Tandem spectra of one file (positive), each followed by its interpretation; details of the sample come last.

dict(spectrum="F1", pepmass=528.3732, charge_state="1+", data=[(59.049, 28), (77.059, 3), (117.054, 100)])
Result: Likely formula C25H50O10 ([M+NH4]+, ion C25H54NO10+). Estimated probability 0.88. Retention time: 733 s.
Fragment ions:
117.054 C5H9O3+
59.049 C3H7O+

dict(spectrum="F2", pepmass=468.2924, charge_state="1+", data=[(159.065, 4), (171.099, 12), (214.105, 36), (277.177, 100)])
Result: Tentative composition C23H43NNaO7+. Estimated probability 0.71. Retention time: 706 s.
Fragment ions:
277.177 C15H26NaO3+
214.105 C8H17NNaO4+
171.099 C7H16NaO3+
159.065 C7H11O4+

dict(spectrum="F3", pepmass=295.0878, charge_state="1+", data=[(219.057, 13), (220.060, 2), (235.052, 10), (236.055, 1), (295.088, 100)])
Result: Tentatively O=P(Oc1ccccc1)(c1ccccc1)c1ccccc1 (C18H15O2P, [M+H]+). Likely class: Benzene and substituted derivatives. Estimated probability 0.54. Retention time: 710 s.
Fragment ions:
295.088 C18H16O2P+ (precursor)
219.057 C12H12O2P+ (loss of C6H4)
Possible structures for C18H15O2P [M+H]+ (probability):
O=P(Oc1ccccc1)(c1ccccc1)c1ccccc1, p=54%
not listed, p=46%

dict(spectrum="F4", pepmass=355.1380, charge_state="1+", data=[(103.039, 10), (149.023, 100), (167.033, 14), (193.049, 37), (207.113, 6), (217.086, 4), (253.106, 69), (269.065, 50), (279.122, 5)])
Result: Likely formula C17H22O8 ([M+H]+, ion C17H23O8+). Estimated probability 0.89. Retention time: 670 s.
Fragment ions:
279.122 C15H19O5+ (loss of C2H4O3)
269.065 C12H13O7+ (loss of C5H10O)
253.106 C13H17O5+
217.086 C13H13O3+
193.049 C10H9O4+
167.033 C8H7O4+
149.023 C8H5O3+
103.039 C4H7O3+

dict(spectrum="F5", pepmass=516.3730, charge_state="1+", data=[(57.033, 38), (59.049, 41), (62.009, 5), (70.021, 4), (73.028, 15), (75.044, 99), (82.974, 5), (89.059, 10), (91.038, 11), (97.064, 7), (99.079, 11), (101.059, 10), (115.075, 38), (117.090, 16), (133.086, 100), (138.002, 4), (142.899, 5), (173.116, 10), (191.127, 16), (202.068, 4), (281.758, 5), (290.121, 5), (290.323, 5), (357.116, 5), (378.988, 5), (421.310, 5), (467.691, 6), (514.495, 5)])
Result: Likely formula C24H50O10 ([M+NH4]+, ion C24H54NO10+). Estimated probability 0.85. Retention time: 656 s.
Fragment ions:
191.127 C9H19O4+
133.086 C6H13O3+
115.075 C6H11O2+
101.059 C5H9O2+
99.079 C6H11O+
97.064 C6H9O+
91.038 C3H7O3+
89.059 C4H9O2+
75.044 C3H7O2+
73.028 C3H5O2+
59.049 C3H7O+
57.033 C3H5O+

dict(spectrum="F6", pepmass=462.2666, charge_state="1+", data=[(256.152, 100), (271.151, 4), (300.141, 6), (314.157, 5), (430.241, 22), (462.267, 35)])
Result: Tentative composition C20H41NNaO9+. This ion alone may not settle the call. Estimated probability 0.83. Retention time: 660 s.
Fragment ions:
462.267 C20H41NNaO9+ (precursor)
430.241 C19H37NNaO8+ (loss of CH4O)
314.157 C13H25NNaO6+
300.141 C12H23NNaO6+
256.152 C11H23NNaO4+

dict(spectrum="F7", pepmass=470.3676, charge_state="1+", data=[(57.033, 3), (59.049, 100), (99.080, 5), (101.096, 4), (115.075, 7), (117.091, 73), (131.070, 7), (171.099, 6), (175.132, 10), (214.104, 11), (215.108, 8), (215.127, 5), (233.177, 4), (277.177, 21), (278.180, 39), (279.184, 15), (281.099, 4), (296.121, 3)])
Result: Tentative composition C23H52NO8+. Estimated probability 0.51. Retention time: 693 s.
Fragment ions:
215.127 C11H19O4+
175.132 C9H19O3+
131.070 C6H11O3+
117.091 C6H13O2+
115.075 C6H11O2+
99.080 C6H11O+
59.049 C3H7O+

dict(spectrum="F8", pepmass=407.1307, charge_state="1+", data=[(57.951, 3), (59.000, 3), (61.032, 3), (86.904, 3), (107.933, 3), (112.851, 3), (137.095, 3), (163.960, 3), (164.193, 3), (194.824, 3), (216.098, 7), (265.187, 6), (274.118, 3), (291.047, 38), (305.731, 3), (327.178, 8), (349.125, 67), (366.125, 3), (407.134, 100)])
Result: No confident formula. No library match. Retention time: 632 s.

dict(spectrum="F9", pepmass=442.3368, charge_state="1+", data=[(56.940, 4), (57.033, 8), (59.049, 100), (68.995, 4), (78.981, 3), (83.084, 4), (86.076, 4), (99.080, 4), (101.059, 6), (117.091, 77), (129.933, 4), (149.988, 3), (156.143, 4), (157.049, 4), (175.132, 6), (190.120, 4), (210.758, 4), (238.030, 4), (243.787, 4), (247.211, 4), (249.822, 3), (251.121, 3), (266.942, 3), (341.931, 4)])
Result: [M+NH4]+ of C21H44O8, probably PPG (7), CC(O)COC(C)COC(C)COC(C)COC(C)COC(C)COC(C)CO. Estimated probability 0.82. Retention time: 689 s.
Fragment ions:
175.132 C9H19O3+
117.091 C6H13O2+
59.049 C3H7O+
57.033 C3H5O+
Possible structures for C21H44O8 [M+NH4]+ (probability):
PPG (7), CC(O)COC(C)COC(C)COC(C)COC(C)COC(C)COC(C)CO, p=82%
CC(O)COCC(C)OCC(C)OCC(C)OCC(C)OCC(C)OCC(C)O, p=3%
not listed, p=15%

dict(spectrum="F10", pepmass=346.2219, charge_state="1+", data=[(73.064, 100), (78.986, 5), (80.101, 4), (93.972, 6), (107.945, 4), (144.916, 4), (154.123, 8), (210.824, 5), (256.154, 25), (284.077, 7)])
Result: Low-mass fragments fit 73.064 C4H9O+. Formula candidates: C17H32NO6+ (45% of fragment height). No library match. Retention time: 649 s.

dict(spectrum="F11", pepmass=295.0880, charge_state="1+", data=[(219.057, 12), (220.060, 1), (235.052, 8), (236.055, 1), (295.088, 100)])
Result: [M+H]+ of C18H15O2P; a weak lead is O=P(Oc1ccccc1)(c1ccccc1)c1ccccc1 or something close to it. Estimated probability 0.52. Retention time: 683 s.
Fragment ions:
295.088 C18H16O2P+ (precursor)
219.057 C12H12O2P+ (loss of C6H4)
Possible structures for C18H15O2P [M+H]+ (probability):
O=P(Oc1ccccc1)(c1ccccc1)c1ccccc1, p=42%
not listed, p=58%

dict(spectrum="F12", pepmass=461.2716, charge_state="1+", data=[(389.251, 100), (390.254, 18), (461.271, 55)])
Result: Likely formula C21H42O9 ([M+Na]+, ion C21H42NaO9+). Estimated probability 0.78. Retention time: 703 s.
Fragment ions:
461.271 C21H42NaO9+ (precursor)
389.251 C18H38NaO7+ (loss of C3H4O2)
Possible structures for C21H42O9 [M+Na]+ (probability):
CC(O)COC(C)COC(C)COC(C)COC(C)COC(C)COCCC(=O)O, p=24%
CC(O)COC(C)COC(C)COC(C)COC(C)COC(C)COC(C)C(=O)O (in silico), p=11%
not listed, p=65%

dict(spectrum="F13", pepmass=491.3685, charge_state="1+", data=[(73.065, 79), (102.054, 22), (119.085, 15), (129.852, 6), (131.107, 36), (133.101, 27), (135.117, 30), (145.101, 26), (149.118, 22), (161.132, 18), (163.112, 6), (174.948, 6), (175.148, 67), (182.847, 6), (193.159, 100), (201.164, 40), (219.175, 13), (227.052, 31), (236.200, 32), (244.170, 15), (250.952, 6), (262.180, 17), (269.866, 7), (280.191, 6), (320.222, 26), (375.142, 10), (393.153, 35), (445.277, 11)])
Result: Low-mass fragments fit 163.112 C11H15O+, 161.132 C12H17+, 145.101 C11H13+, 135.117 C10H15+, 133.101 C10H13+, 131.107 C7H15O2+, 119.085 C9H11+, 102.054 C4H8NO2+, 73.065 C4H9O+. Formula candidates: C25H51N2O7+ (68% of fragment height). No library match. Retention time: 700 s.

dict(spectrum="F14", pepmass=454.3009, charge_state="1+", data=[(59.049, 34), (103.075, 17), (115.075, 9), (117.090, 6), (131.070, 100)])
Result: Tentative composition C21H44NO9+. Estimated probability 0.64. Retention time: 720 s.
Fragment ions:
131.070 C6H11O3+
117.090 C6H13O2+
115.075 C6H11O2+
103.075 C5H11O2+
59.049 C3H7O+

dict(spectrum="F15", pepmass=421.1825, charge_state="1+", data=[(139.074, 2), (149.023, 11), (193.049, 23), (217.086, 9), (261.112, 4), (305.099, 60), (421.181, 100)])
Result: Likely formula C20H30O8 ([M+Na]+, ion C20H30NaO8+). Likely class: Benzene and substituted derivatives. Estimated probability 0.85. Retention time: 745 s.
Fragment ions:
421.181 C20H30NaO8+ (precursor)
305.099 C14H18NaO6+
261.112 C15H17O4+
217.086 C13H13O3+
193.049 C10H9O4+
149.023 C8H5O3+
Possible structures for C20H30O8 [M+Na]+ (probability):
bis[2-(2-ethoxyethoxy)ethyl] benzene-1,2-dicarboxylate, CCOCCOCCOC(=O)c1ccccc1C(=O)OCCOCCOCC, p=24%
bis[2-(2-ethoxyethoxy)ethyl] benzene-1,3-dicarboxylate, CCOCCOCCOC(=O)c1cccc(C(=O)OCCOCCOCC)c1, p=6%
bis[2-(2-ethoxyethoxy)ethyl] benzene-1,4-dicarboxylate, CCOCCOCCOC(=O)c1ccc(C(=O)OCCOCCOCC)cc1, p=5%
bis[1-(1-ethoxyethoxy)ethyl] benzene-1,4-dicarboxylate, CCOC(C)OC(C)OC(=O)c1ccc(C(=O)OC(C)OC(C)OCC)cc1, p=4%
CC(O)COCC(C)OC(=O)c1ccc(C(=O)OC(C)COCC(C)O)cc1, p=4%
not listed, p=57%

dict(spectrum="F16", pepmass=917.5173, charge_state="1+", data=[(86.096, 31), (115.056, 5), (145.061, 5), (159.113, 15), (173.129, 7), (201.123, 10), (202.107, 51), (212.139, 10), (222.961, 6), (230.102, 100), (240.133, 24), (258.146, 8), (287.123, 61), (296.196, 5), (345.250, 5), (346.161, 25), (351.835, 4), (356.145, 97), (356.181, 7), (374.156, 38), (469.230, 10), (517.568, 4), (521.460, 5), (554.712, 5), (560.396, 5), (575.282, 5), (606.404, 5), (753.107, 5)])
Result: Low-mass fragments fit 159.113 C7H15N2O2+, 86.096 C5H12N+. Commonly read as 86.096 (leucine or isoleucine immonium), though other structures fit. No confident formula. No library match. Retention time: 737 s.

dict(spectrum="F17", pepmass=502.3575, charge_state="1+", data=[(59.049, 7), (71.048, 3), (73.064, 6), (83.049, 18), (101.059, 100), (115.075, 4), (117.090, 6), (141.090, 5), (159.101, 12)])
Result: Tentative composition C23H52NO10+. Estimated probability 0.72. Retention time: 656 s.
Fragment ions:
159.101 C8H15O3+
141.090 C8H13O2+
117.090 C6H13O2+
101.059 C5H9O2+
83.049 C5H7O+
73.064 C4H9O+
59.049 C3H7O+

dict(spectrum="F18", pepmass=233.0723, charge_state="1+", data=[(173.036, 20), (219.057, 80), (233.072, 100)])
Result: [M+H]+ of C13H13O2P, probably [methoxy(phenyl)phosphoryl]benzene, COP(=O)(c1ccccc1)c1ccccc1. Estimated probability 0.71. Retention time: 666 s.
Fragment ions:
233.072 C13H14O2P+ (precursor)
219.057 C12H12O2P+ (loss of CH2)
Possible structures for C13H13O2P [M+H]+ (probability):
[methoxy(phenyl)phosphoryl]benzene, COP(=O)(c1ccccc1)c1ccccc1, p=71%
not listed, p=29%

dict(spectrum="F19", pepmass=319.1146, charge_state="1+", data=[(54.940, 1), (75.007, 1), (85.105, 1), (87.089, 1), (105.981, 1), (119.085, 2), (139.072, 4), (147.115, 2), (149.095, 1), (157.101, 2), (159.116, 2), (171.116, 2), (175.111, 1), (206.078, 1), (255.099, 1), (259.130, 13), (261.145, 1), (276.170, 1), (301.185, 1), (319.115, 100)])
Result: Tentatively Deoxynivalenol, CC1=CC2OC3C(O)CC(C)(C34CO4)C2(CO)C(O)C1=O (C15H20O6, [M+Na]+). Estimated probability 0.51. Retention time: 740 s.
Fragment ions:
319.115 C15H20NaO6+ (precursor)
255.099 C14H16NaO3+ (loss of CH2O2 + H2O)
175.111 C12H15O+
171.116 C13H15+
159.116 C12H15+
157.101 C12H13+
149.095 C10H13O+
139.072 C6H12NaO2+
119.085 C9H11+
75.007 C2H3O3+
Possible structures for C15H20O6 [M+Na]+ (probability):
Deoxynivalenol, CC1=CC2OC3C(O)CC(C)(C34CO4)C2(CO)C(O)C1=O, p=51%
not listed, p=49%

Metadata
Source given for the study: environmental samples
Mass spectrometer: Q Exactive
Preparation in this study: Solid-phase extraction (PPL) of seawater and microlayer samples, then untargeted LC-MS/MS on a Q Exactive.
Extract: solid-phase extraction (PPL)
Setting: seaspray mesocosm
Material: filter
Dataset: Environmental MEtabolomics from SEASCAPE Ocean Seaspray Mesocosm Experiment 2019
